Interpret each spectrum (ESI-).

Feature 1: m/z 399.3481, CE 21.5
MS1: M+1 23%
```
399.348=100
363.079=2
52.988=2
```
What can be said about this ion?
Ion formula probably C24H47O4-. This scan alone may not settle the call. It comes off at 551 s.

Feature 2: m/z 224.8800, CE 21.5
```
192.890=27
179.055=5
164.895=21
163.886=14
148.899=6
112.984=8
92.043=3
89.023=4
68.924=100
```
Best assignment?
Reads as inorganic or metal-containing ion. Confidence 0.80. It comes off at 546 s.

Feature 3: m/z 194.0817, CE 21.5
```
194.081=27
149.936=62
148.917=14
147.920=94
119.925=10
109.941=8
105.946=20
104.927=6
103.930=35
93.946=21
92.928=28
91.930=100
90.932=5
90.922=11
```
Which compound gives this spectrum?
Reads as inorganic or metal-containing ion. Confidence 0.80. The spectrum may be mixed. It comes off at 551 s.

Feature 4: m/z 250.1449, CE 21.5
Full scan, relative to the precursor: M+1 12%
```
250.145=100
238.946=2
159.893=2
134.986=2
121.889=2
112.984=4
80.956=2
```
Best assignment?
Reads as inorganic or metal-containing ion. This scan alone may not settle the call. Confidence 0.78. It comes off at 546 s.

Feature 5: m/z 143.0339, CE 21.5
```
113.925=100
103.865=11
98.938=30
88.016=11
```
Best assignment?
Reads as inorganic or metal-containing ion. This scan alone may not settle the call. Confidence 0.78. The spectrum may be mixed. It comes off at 543 s.

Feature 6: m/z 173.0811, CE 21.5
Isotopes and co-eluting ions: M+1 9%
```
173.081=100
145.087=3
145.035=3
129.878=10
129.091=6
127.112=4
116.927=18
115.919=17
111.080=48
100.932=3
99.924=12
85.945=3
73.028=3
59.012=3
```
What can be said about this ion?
Reads as inorganic or metal-containing ion. This scan alone may not settle the call. Confidence 0.78. It comes off at 541 s.

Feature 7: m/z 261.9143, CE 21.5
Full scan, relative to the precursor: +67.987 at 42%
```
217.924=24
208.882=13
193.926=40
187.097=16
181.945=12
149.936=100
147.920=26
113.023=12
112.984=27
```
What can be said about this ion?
Reads as inorganic or metal-containing ion. Confidence 0.80. It comes off at 541 s.

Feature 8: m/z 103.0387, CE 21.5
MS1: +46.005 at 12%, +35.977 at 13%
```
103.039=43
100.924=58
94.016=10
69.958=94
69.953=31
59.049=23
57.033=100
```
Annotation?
Mass differences fit CO2 to 59.049, CH2O2 to 57.033. It comes off at 541 s.

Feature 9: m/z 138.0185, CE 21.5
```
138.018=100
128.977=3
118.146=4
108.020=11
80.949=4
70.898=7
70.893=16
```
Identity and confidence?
Reads as inorganic or metal-containing ion. Confidence 0.80. It comes off at 543 s.

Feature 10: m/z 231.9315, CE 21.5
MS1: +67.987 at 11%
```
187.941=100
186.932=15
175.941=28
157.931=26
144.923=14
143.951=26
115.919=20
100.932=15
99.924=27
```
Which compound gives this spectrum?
Reads as inorganic or metal-containing ion. Confidence 0.80. It comes off at 542 s.

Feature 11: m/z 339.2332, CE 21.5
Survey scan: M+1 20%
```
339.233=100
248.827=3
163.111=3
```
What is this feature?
Likely 2,2`-Methylenebis(6-tert-butyl-p-cresol), Cc1cc(Cc2cc(C)cc(C(C)(C)C)c2O)c(O)c(C(C)(C)C)c1 (C23H32O2, [M-H]-). It comes off at 552 s.

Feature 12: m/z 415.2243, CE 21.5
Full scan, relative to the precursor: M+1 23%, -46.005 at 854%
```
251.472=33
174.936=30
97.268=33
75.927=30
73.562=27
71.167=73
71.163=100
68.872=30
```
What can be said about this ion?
Ion formula probably C23H31N2O5-. Another ion of the same compound would help confirm this. Some main peaks are unassigned, so the spectrum may be mixed. It comes off at 547 s.

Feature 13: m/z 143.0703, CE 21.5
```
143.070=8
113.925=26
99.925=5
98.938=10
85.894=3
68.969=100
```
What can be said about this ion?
Reads as inorganic or metal-containing ion. This scan alone may not settle the call. Confidence 0.78. The spectrum may be mixed. It comes off at 548 s.

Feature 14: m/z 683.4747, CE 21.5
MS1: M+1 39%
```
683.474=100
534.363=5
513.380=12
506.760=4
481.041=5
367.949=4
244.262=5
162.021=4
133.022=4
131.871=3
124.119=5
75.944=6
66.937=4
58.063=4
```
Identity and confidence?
Ion formula probably C38H67O10-. This scan alone may not settle the call. It comes off at 543 s.

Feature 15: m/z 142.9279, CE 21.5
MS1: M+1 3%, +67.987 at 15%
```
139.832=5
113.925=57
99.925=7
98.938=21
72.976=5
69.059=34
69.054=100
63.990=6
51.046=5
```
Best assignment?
Reads as inorganic or metal-containing ion. This scan alone may not settle the call. Confidence 0.78. It comes off at 546 s.

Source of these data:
Organism: Solanum lycopersicum
Mass spectrometer: Thermo Q Exactive Plus Orbitrap
Run details: treatment: control (no waterlogging); material: roots; strain: Moneymaker; extract: isopropanol/chloroform/methanol lipid extraction; method: C30 reversed phase, negative mode; chromatography: Reversed phase; Thermo Accucore C30 (150 x 2.1mm,2.6um)
Dataset: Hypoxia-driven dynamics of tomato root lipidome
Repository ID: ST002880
